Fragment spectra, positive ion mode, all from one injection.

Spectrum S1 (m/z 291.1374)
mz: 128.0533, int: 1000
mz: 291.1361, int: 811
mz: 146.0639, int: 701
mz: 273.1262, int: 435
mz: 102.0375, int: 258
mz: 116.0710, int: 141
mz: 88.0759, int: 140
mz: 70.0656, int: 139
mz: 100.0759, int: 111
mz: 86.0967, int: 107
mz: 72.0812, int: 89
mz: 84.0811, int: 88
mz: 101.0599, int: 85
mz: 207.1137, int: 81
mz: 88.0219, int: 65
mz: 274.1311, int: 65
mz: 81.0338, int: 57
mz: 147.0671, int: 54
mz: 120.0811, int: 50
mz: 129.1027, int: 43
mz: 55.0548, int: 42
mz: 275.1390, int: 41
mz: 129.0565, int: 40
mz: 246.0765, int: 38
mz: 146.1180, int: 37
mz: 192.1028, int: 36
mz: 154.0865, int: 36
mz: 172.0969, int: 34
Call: Precursor loses H2O to 273.1262. Small ions: 120.0811 C8H10N+, 116.0710 C5H10NO2+, 101.0599 C5H9O2+, 100.0759 C5H10NO+, 88.0759 C4H10NO+, 86.0967 C5H12N+, 84.0811 C5H10N+, 81.0338 C5H5O+, 72.0812 C4H10N+, 70.0656 C4H8N+. No formula scored well. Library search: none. Retention time: 2.1 min.

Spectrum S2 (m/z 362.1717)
mz: 362.1718, int: 1000 C18H24N3O5+ precursor
mz: 262.1192, int: 194 C13H16N3O3+
mz: 86.0967, int: 118 C5H12N+
mz: 84.0811, int: 73 C5H10N+
mz: 244.1086, int: 73 C13H14N3O2+
mz: 187.1447, int: 65 C9H19N2O2+
mz: 70.0656, int: 59 C4H8N+
mz: 55.0549, int: 52 C4H7+
mz: 101.0600, int: 51 C5H9O2+
mz: 111.0444, int: 42 C6H7O2+
mz: 130.0869, int: 40 C6H12NO2+
mz: 159.1128, int: 40 C7H15N2O2+
mz: 216.1136, int: 39 C12H14N3O+
mz: 72.0812, int: 39 C4H10N+
mz: 173.1291, int: 38 C8H17N2O2+
mz: 208.0974, int: 35 C11H14NO3+
mz: 219.1495, int: 32 C13H19N2O+
mz: 200.0828, int: 26 C11H10N3O+
mz: 187.0873, int: 26 C11H11N2O+
mz: 162.0665, int: 25 C8H8N3O+
mz: 162.0766, int: 25 C6H12NO4+
mz: 120.0812, int: 23 C8H10N+
mz: 246.1242, int: 23 C13H16N3O2+
mz: 110.0715, int: 23 C5H8N3+
mz: 84.0446, int: 23 C4H6NO+
mz: 83.0494, int: 23 C5H7O+
mz: 136.0762, int: 22 C8H10NO+
mz: 263.1225, int: 22
Call: Tentative composition C18H24N3O5+. This spectrum alone may not be enough to confirm it. (p = 0.55). Retention time: 2.0 min.

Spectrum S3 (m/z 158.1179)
mz: 158.1179, int: 1000 C8H16NO2+ precursor
mz: 97.0650, int: 372 C6H9O+ (C2H7NO lost)
mz: 113.9641, int: 191
mz: 69.0703, int: 156 C5H9+ (C3H7NO2 lost)
mz: 97.1014, int: 91 C7H13+ (CH3NO2 lost)
mz: 106.9922, int: 64
mz: 55.0548, int: 63 C4H7+
mz: 125.0030, int: 53
mz: 128.9512, int: 47
mz: 140.1075, int: 39 C8H14NO+ (H2O lost)
mz: 72.9375, int: 36
mz: 131.9748, int: 34
mz: 55.9350, int: 30
mz: 143.0735, int: 28
mz: 98.0684, int: 27
mz: 70.0656, int: 26 C4H8N+ (C4H8O2 lost)
mz: 90.9478, int: 24
mz: 97.0079, int: 22
mz: 135.9459, int: 22
mz: 95.0858, int: 18 C7H11+ (CH5NO2 lost)
mz: 141.9592, int: 18
mz: 112.1124, int: 18 C7H14N+ (CH2O2 lost)
mz: 78.9974, int: 17
mz: 111.9686, int: 13
mz: 107.9508, int: 13
mz: 56.9428, int: 12
mz: 97.9690, int: 12
mz: 70.0737, int: 12
Call: Ion C8H16NO2+, likely [M+H]+ of C8H15NO2; structure open. (p = 0.83). Retention time: 2.1 min.

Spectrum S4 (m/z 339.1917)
mz: 182.0818, int: 1000 C9H12NO3+
mz: 164.0709, int: 885 C9H10NO2+
mz: 339.1919, int: 696 C17H27N2O5+ precursor
mz: 110.0604, int: 276 C6H8NO+
mz: 239.1031, int: 229 C11H15N2O4+
mz: 140.0712, int: 177 C7H10NO2+
mz: 227.1008, int: 171
mz: 84.0810, int: 151 C5H10N+
mz: 130.0868, int: 150 C6H12NO2+
mz: 70.0655, int: 119 C4H8N+
mz: 101.0600, int: 91 C5H9O2+
mz: 239.1395, int: 90 C12H19N2O3+
mz: 180.0773, int: 87
mz: 165.0741, int: 87
mz: 136.0762, int: 81 C8H10NO+
mz: 183.0853, int: 78
mz: 112.0760, int: 75 C6H10NO+
mz: 86.0967, int: 71 C5H12N+
mz: 223.1078, int: 59 C11H15N2O3+
mz: 116.0711, int: 47 C5H10NO2+
mz: 139.0870, int: 45 C7H11N2O+
mz: 55.0548, int: 45 C4H7+
mz: 146.1180, int: 44 C7H16NO2+
mz: 154.0861, int: 43 C8H12NO2+
mz: 72.0812, int: 42 C4H10N+
mz: 321.1810, int: 42 C17H25N2O4+ (H2O lost)
mz: 128.0323, int: 42
mz: 129.1026, int: 39
Call: Tentative composition C17H27N2O5+. This scan alone may not settle the call. (p = 0.74). Retention time: 2.0 min.

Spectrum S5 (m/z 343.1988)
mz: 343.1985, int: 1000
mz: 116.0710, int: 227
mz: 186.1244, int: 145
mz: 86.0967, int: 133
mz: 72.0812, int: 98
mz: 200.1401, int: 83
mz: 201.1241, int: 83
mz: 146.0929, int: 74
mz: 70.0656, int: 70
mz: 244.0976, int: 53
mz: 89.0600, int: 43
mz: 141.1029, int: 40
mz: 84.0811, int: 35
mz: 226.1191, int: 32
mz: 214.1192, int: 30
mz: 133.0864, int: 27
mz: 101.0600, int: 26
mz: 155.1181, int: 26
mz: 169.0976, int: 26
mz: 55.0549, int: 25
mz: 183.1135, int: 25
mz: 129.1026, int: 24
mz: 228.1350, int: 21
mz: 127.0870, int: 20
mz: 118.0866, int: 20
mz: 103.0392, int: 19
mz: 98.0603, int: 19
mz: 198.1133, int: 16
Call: Small ions: 169.0976 C8H13N2O2+, 155.1181 C8H15N2O+, 146.0929 C5H12N3O2+, 141.1029 C7H13N2O+, 133.0864 C6H13O3+, 129.1026 C6H13N2O+, 127.0870 C6H11N2O+, 118.0866 C5H12NO2+, 116.0710 C5H10NO2+, 103.0392 C4H7O3+, 101.0600 C5H9O2+, 98.0603 C5H8NO+, 89.0600 C4H9O2+, 86.0967 C5H12N+, 84.0811 C5H10N+, 72.0812 C4H10N+, 70.0656 C4H8N+, 55.0549 C4H7+. Often a marker: 89.0600 (polyethylene glycol unit), 86.0967 (leucine or isoleucine immonium), 84.0811 (lysine or pipecolate immonium); isomers are possible. Tentative formulas, best first: C15H27N4O5+, score 0.14. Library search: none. Retention time: 2.0 min.

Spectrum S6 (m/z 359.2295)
mz: 86.0967, int: 1000 C5H12N+
mz: 72.0812, int: 306 C4H10N+
mz: 132.1024, int: 302 C6H14NO2+
mz: 183.1135, int: 224 C9H15N2O2+
mz: 182.1295, int: 221 C9H16N3O+
mz: 87.0443, int: 210 C4H7O2+
mz: 143.1184, int: 122 C7H15N2O+
mz: 203.1396, int: 109 C9H19N2O3+
mz: 185.1655, int: 96 C10H21N2O+
mz: 86.0603, int: 92 C4H8NO+
mz: 200.1401, int: 85 C9H18N3O2+
mz: 341.2190, int: 83 C16H29N4O4+ (H2O lost)
mz: 210.1243, int: 80 C10H16N3O2+
mz: 70.0656, int: 74 C4H8N+
mz: 239.1031, int: 68
mz: 116.0710, int: 67 C5H10NO2+
mz: 171.1133, int: 63 C8H15N2O2+
mz: 157.0976, int: 61 C7H13N2O2+
mz: 84.0446, int: 49 C4H6NO+
mz: 211.1083, int: 49 C10H15N2O3+
mz: 270.1817, int: 46 C13H24N3O3+ (C3H7NO2 lost)
mz: 87.1000, int: 46
mz: 200.1037, int: 44 C8H14N3O3+
mz: 129.1027, int: 43 C6H13N2O+
mz: 131.0708, int: 41 C6H11O3+
mz: 228.1347, int: 41 C10H18N3O3+
mz: 84.0810, int: 40
mz: 83.0606, int: 39
Call: [M+H]+ of C16H30N4O5; a weak lead is Gln-Val-Leu, CC(C)CC(NC(=O)C(NC(=O)C(N)CCC(N)=O)C(C)C)C(=O)O or something close to it. (p = 0.51). Retention time: 2.1 min.
Candidates for C16H30N4O5 [M+H]+, with the chance of each: Gln-Val-Leu, CC(C)CC(NC(=O)C(NC(=O)C(N)CCC(N)=O)C(C)C)C(=O)O 33% | Gln-Val-Ile, CCC(C)C(NC(=O)C(NC(=O)C(N)CCC(N)=O)C(C)C)C(=O)O 12% | other 55%

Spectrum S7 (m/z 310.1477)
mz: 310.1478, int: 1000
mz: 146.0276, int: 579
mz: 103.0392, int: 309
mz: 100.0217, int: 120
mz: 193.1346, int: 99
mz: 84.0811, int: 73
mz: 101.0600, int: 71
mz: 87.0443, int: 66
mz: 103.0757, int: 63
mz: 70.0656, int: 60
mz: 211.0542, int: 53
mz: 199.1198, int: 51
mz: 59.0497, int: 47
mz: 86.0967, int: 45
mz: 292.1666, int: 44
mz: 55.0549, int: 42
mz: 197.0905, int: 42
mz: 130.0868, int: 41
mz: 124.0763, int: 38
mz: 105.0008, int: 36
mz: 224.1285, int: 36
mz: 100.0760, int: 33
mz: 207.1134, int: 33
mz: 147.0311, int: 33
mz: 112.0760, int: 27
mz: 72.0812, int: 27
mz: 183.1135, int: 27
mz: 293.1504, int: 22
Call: Tentative formulas, best first: C16H24NO3S+, score 0.70. The first would be C16H23NO3S as [M+H]+. Assuming C16H24NO3S+: peaks explained: 224.1285 C12H18NO3+, 146.0276 C5H8NO2S+, 130.0868 C6H12NO2+, 124.0763 C7H10NO+, 112.0760 C6H10NO+, 105.0008 C3H5O2S+, 103.0757 C5H11O2+, 103.0392 C4H7O3+, 101.0600 C5H9O2+, 100.0760 C5H10NO+, 100.0217 C4H6NS+, 87.0443 C4H7O2+, 86.0967 C5H12N+, 84.0811 C5H10N+, 72.0812 C4H10N+, 70.0656 C4H8N+, 59.0497 C3H7O+, 55.0549 C4H7+. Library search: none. Retention time: 2.1 min.

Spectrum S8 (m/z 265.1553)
mz: 72.0812, int: 1000 C4H10N+
mz: 122.0717, int: 415
mz: 166.0867, int: 167 C9H12NO2+ (C5H9NO lost)
mz: 135.0922, int: 139 C8H11N2+
mz: 265.1544, int: 139 C14H21N2O3+ precursor
mz: 120.0812, int: 135 C8H10N+
mz: 247.0717, int: 129
mz: 177.0552, int: 124 C10H9O3+ (C4H12N2 lost)
mz: 144.0483, int: 106
mz: 221.0561, int: 77
mz: 55.0548, int: 62 C4H7+
mz: 86.0967, int: 54 C5H12N+
mz: 70.0655, int: 47 C4H8N+
mz: 73.0846, int: 45
mz: 177.0663, int: 32
mz: 84.0810, int: 31
mz: 136.0956, int: 30
mz: 112.0760, int: 29
mz: 248.1288, int: 27
mz: 220.0970, int: 26
mz: 121.0845, int: 25
mz: 74.0604, int: 24
mz: 123.0749, int: 22
mz: 145.0291, int: 22
mz: 154.0843, int: 22
mz: 129.1027, int: 22
mz: 116.0710, int: 22
Call: Likely Valylphenylalanine, CC(C)C(N)C(=O)NC(Cc1ccccc1)C(=O)O or a close isomer (C14H20N2O3, [M+H]+). Likely class: Carboxylic acids and derivatives. (p = 0.76). Retention time: 2.1 min.
Candidates for C14H20N2O3 [M+H]+, with the chance of each: Valylphenylalanine, CC(C)C(N)C(=O)NC(Cc1ccccc1)C(=O)O 76% | other 24%

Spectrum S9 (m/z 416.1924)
mz: 86.0967, int: 1000 C5H12N+
mz: 70.0656, int: 706 C4H8N+
mz: 72.0812, int: 626 C4H10N+
mz: 317.1389, int: 593
mz: 143.1184, int: 527 C7H15N2O+
mz: 289.1441, int: 521 C17H21O4+
mz: 307.1544, int: 378 C17H23O5+
mz: 353.1602, int: 307
mz: 129.1028, int: 298 C6H13N2O+
mz: 171.1132, int: 278 C8H15N2O2+
mz: 229.1550, int: 255 C11H21N2O3+
mz: 84.0811, int: 246 C5H10N+
mz: 299.1282, int: 232
mz: 381.1558, int: 220 C20H21N4O4+ (H2O + NH3 lost)
mz: 116.0710, int: 192 C5H10NO2+
mz: 215.1391, int: 183 C10H19N2O3+
mz: 318.1425, int: 159
mz: 210.0883, int: 148 C9H12N3O3+
mz: 84.0448, int: 142 C4H6NO+
mz: 228.1349, int: 135 C10H18N3O3+
mz: 290.1479, int: 127
mz: 271.1339, int: 117 C17H19O3+
mz: 187.1087, int: 115 C8H15N2O3+
mz: 111.0446, int: 113 C6H7O2+
mz: 399.1663, int: 112 C20H23N4O5+ (NH3 lost)
mz: 313.2254, int: 111
mz: 155.0707, int: 104 C8H11O3+
mz: 169.1344, int: 104 C9H17N2O+
Call: Tentative composition C20H26N5O5+. This spectrum alone may not be enough to confirm it. (p = 0.60). Retention time: 2.0 min.
Candidates for C20H25N5O5 [M+H]+, with the chance of each: NC(=O)CC(NC(=O)C1CCCN1)C(=O)NC(Cc1c[nH]c2ccccc12)C(=O)O 35% | other 65%

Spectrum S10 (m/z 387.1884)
mz: 387.1882, int: 1000 C16H27N4O7+ precursor
mz: 297.1563, int: 239 C13H21N4O4+ (C3H6O3 lost)
mz: 144.1024, int: 91 C7H14NO2+
mz: 86.0967, int: 76 C5H12N+
mz: 84.0811, int: 74 C5H10N+
mz: 70.0656, int: 66 C4H8N+
mz: 72.0812, int: 62 C4H10N+
mz: 245.1502, int: 56 C11H21N2O4+
mz: 369.1779, int: 45 C16H25N4O6+ (H2O lost)
mz: 298.1597, int: 43
mz: 132.0661, int: 41 C5H10NO3+
mz: 101.0600, int: 38 C5H9O2+
mz: 259.1293, int: 37 C11H19N2O5+
mz: 116.0709, int: 31 C5H10NO2+
mz: 231.1129, int: 31 C13H15N2O2+
mz: 130.0868, int: 24 C6H12NO2+
mz: 128.0710, int: 23 C6H10NO2+
mz: 129.1026, int: 22 C6H13N2O+
mz: 110.0715, int: 22 C5H8N3+
mz: 100.0759, int: 21 C5H10NO+
mz: 158.0968, int: 19 C11H12N+
mz: 84.0446, int: 17 C4H6NO+
mz: 126.0916, int: 15 C7H12NO+
mz: 148.0608, int: 14 C5H10NO4+
mz: 157.0609, int: 14 C6H9N2O3+
mz: 132.1025, int: 13 C6H14NO2+
mz: 74.0604, int: 13 C3H8NO+
mz: 181.0862, int: 12 C10H13O3+
Call: Tentative composition C16H27N4O7+. (p = 0.81). Retention time: 2.1 min.

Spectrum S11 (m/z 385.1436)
mz: 237.0584, int: 1000 C12H13O3S+
mz: 181.0864, int: 806 C10H13O3+
mz: 326.1063, int: 278 C15H20NO5S+ (C2H5NO lost)
mz: 225.0584, int: 198 C11H13O3S+
mz: 227.0741, int: 161 C11H15O3S+
mz: 238.0618, int: 137
mz: 314.1061, int: 119 C14H20NO5S+ (C3H5NO lost)
mz: 222.1130, int: 108 C12H16NO3+
mz: 194.0404, int: 104 C10H10O2S+•
mz: 385.1431, int: 101 C17H25N2O6S+ precursor
mz: 196.0560, int: 92
mz: 297.1564, int: 87
mz: 182.0898, int: 86
mz: 221.1052, int: 85
mz: 215.1395, int: 83 C10H19N2O3+
mz: 70.0656, int: 76 C4H8N+
mz: 86.0967, int: 61 C5H12N+
mz: 327.1095, int: 58
mz: 205.0865, int: 55 C12H13O3+
mz: 195.1025, int: 53 C11H15O3+
mz: 191.0947, int: 48
mz: 158.0276, int: 41 C6H8NO2S+
mz: 206.0817, int: 40 C11H12NO3+
mz: 88.0395, int: 39
mz: 264.1234, int: 37
mz: 84.0811, int: 36
mz: 239.0737, int: 35
mz: 132.0119, int: 34
Call: Ion C17H25N2O6S+, likely [M+H]+ of C17H24N2O6S; structure open. (p = 0.72). Retention time: 2.0 min.

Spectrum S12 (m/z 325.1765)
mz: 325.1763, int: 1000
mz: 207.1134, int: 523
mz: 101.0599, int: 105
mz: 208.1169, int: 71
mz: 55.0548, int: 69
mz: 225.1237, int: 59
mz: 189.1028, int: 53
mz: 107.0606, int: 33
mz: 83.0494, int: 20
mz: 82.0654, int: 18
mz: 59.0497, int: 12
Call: Tentative formulas, best first: C16H25N2O5+, score 0.87. The first would be C16H24N2O5 as [M+H]+. Assuming C16H25N2O5+: peaks explained: 225.1237 C11H17N2O3+, 207.1134 C11H15N2O2+, 189.1028 C11H13N2O+, 107.0606 C6H7N2+, 101.0599 C5H9O2+, 55.0548 C4H7+. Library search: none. Retention time: 2.0 min.

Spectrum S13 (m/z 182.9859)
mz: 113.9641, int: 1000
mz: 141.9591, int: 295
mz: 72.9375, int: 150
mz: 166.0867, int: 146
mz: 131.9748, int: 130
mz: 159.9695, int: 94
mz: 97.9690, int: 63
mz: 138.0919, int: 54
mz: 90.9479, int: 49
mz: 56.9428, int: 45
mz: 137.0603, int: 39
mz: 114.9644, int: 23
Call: Reads as inorganic or metal-containing ion. (p = 0.80). Retention time: 2.0 min.

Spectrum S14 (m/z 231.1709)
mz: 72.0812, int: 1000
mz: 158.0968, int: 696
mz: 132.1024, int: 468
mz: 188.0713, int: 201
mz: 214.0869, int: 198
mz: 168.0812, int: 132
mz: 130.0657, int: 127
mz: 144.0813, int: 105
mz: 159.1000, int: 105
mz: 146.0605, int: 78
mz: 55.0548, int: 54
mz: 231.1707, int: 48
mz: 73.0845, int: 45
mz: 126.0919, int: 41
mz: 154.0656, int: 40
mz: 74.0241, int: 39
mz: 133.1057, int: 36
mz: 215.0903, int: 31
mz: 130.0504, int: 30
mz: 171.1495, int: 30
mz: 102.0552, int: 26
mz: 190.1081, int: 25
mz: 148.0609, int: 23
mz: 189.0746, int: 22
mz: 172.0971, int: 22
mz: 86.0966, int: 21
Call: Ion C11H23N2O3+, likely [M+H]+ of C11H22N2O3; structure open. Retention time: 2.1 min.

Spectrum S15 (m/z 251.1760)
mz: 251.1759, int: 1000 C14H23N2O2+ precursor
mz: 151.1234, int: 314 C9H15N2+
mz: 101.0600, int: 168 C5H9O2+
mz: 55.0548, int: 97 C4H7+
mz: 181.0726, int: 44
mz: 116.0710, int: 42 C5H10NO2+
mz: 152.1265, int: 40
mz: 86.0967, int: 31 C5H12N+
mz: 235.0833, int: 31
mz: 83.0494, int: 27 C5H7O+
mz: 235.1446, int: 27 C13H19N2O2+ (CH4 lost)
mz: 150.0553, int: 23 C8H8NO2+
mz: 234.1125, int: 21
mz: 84.0811, int: 20 C5H10N+
mz: 235.1079, int: 19
mz: 135.0924, int: 19 C8H11N2+
mz: 192.1025, int: 18 C11H14NO2+ (C3H9N lost)
mz: 59.0497, int: 18 C3H7O+
mz: 153.0914, int: 17 C9H13O2+ (C5H10N2 lost)
mz: 135.0809, int: 17 C9H11O+
mz: 121.0652, int: 17 C8H9O+
mz: 206.0819, int: 17
mz: 206.1182, int: 17 C12H16NO2+ (C2H7N lost)
mz: 136.0763, int: 16 C8H10NO+
mz: 70.0655, int: 16 C4H8N+
mz: 120.0812, int: 14 C8H10N+
mz: 129.1030, int: 14 C6H13N2O+
mz: 234.0771, int: 14
Call: Tentative composition C14H23N2O2+. (p = 0.77). Retention time: 2.1 min.

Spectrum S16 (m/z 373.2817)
mz: 129.1027, int: 1000 C6H13N2O+
mz: 84.0811, int: 713 C5H10N+
mz: 86.0967, int: 282 C5H12N+
mz: 373.2817, int: 235 C18H37N4O4+ precursor
mz: 197.1658, int: 86 C11H21N2O+
mz: 242.1867, int: 85 C12H24N3O2+
mz: 101.1076, int: 75 C5H13N2+
mz: 130.1061, int: 65
mz: 283.1772, int: 56
mz: 199.1814, int: 53 C11H23N2O+
mz: 245.1863, int: 49 C12H25N2O3+
mz: 85.0844, int: 39
mz: 72.0812, int: 37
mz: 224.1764, int: 36
mz: 116.0711, int: 33
mz: 70.0656, int: 30
mz: 225.1600, int: 26
mz: 132.0659, int: 21
Call: [M+H]+ of C18H36N4O4; a weak lead is Lys-Ile-Leu, CCC(C)C(NC(=O)C(N)CCCCN)C(=O)NC(CC(C)C)C(=O)O or something close to it. Likely class: Polypeptides. (p = 0.52). Retention time: 2.0 min.

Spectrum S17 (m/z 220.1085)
mz: 220.1084, int: 1000 C11H14N3O2+ precursor
mz: 202.0983, int: 759 C11H12N3O+ (H2O lost)
mz: 139.0759, int: 600 C8H11O2+ (C3H3N3 lost)
mz: 167.0707, int: 513
mz: 203.1020, int: 83
mz: 111.0808, int: 80 C7H11O+
mz: 185.0820, int: 78
mz: 134.0716, int: 68 C7H8N3+ (C4H6O2 lost)
mz: 140.0795, int: 68
mz: 93.0700, int: 60 C7H9+
mz: 168.0741, int: 54
mz: 87.0443, int: 49 C4H7O2+
mz: 86.0967, int: 42
mz: 163.1231, int: 34
mz: 163.0392, int: 33
mz: 84.0810, int: 33 C5H10N+
mz: 160.0759, int: 31 C10H10NO+ (CH4N2O lost)
mz: 201.1323, int: 28
mz: 125.0603, int: 28
mz: 184.0879, int: 26
mz: 202.0729, int: 26
mz: 183.1218, int: 25
mz: 70.0656, int: 24
mz: 72.0812, int: 21
mz: 121.0651, int: 21
mz: 100.0760, int: 20
mz: 162.0550, int: 20
mz: 192.0886, int: 20
Call: Tentative composition C11H14N3O2+. This spectrum alone may not be enough to confirm it. (p = 0.79). Retention time: 2.0 min.

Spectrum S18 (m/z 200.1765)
mz: 200.1765, int: 1000 C10H22N3O+ precursor
mz: 132.1137, int: 961 C5H14N3O+ (C5H8 lost)
mz: 90.0915, int: 292 C4H12NO+
mz: 69.0703, int: 174 C5H9+
mz: 73.0652, int: 127 C4H9O+
mz: 86.0967, int: 112 C5H12N+
mz: 60.0562, int: 67
mz: 131.9748, int: 66
mz: 133.1170, int: 51
mz: 159.9694, int: 40
mz: 55.0549, int: 36
mz: 183.0659, int: 31
mz: 126.1282, int: 31
mz: 128.9512, int: 29
mz: 115.9797, int: 28
mz: 72.0812, int: 26
mz: 154.1230, int: 21
mz: 156.0482, int: 21
mz: 155.0708, int: 20
Call: Ion C10H22N3O+, likely [M+H]+ of C10H21N3O; structure open. (p = 0.74). Retention time: 2.1 min.
Candidates for C10H21N3O [M+H]+, with the chance of each: CC(C)=CCN(CCCCO)C(=N)N (in silico) 12% | other 88%

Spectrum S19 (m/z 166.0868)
mz: 84.9600, int: 1000
mz: 120.0812, int: 850 C8H10N+ (CH2O2 lost)
mz: 139.0759, int: 275 C8H11O2+ (HCN lost)
mz: 111.0808, int: 241 C7H11O+ (C2HNO lost)
mz: 166.0867, int: 180 C9H12NO2+ precursor
mz: 121.0765, int: 141
mz: 83.0858, int: 110 C6H11+ (C3HNO2 lost)
mz: 138.0919, int: 102 C8H12NO+ (CO lost)
mz: 93.0701, int: 101 C7H9+ (C2H3NO2 lost)
mz: 55.0184, int: 95 C3H3O+
mz: 102.9706, int: 90
mz: 80.0498, int: 88 C5H6N+ (C4H6O2 lost)
mz: 87.0443, int: 77 C4H7O2+ (C5H5N lost)
mz: 121.0846, int: 73
mz: 107.0858, int: 70 C8H11+ (CHNO2 lost)
mz: 138.0555, int: 67 C7H8NO2+ (C2H4 lost)
mz: 123.0921, int: 61
mz: 139.0871, int: 60
mz: 125.9868, int: 55
mz: 150.0553, int: 45 C8H8NO2+ (CH4 lost)
mz: 124.0875, int: 44
mz: 121.1017, int: 41
mz: 95.0857, int: 41 C7H11+ (C2HNO2 lost)
mz: 149.0964, int: 40
mz: 140.0349, int: 38
mz: 140.1073, int: 34
mz: 143.9975, int: 34
mz: 125.0602, int: 33
Call: Ion C9H12NO2+, likely [M+H]+ of C9H11NO2; structure open. (p = 0.90). Retention time: 2.0 min.
Candidates for C9H11NO2 [M+H]+, with the chance of each: Phenylalanine, NC(Cc1ccccc1)C(=O)O 27% | other 73%

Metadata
Species: Homo sapiens
MS platform: Q Exactive
Study design: NIST research-grade test materials of homogenized human fecal material (vegan and omnivore; lyophilized and aqueous) were analysed by untracked LC-MS/MS in positive mode. The design compares material types and sample preparation protocols, with blanks and QC mixes run alongside.
Material form: lyophilized
Method: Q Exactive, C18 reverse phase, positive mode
Extract: methanol-water (1:1)
Material: feces
Treatment: vegan diet
Dataset: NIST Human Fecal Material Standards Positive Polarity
